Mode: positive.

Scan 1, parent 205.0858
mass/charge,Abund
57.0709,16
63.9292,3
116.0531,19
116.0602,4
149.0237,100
Fragments with one fitting formula: 57.0709 C4H9+. Formula: undetermined. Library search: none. Observed at 34.2 min.

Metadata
Sample origin: Mesorhizobium_sp
Instrument: Q Exactive
Preparation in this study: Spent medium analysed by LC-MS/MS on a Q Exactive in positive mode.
Strain: URHA0056
Treatment: bacterial isolate incubation in plant exudates
Method: Q Exactive, positive mode, LC-MS/MS
Material: spent medium
Data set: Avena isolates exudates uptake
Keywords: Avena, isolates, exudates, uptake
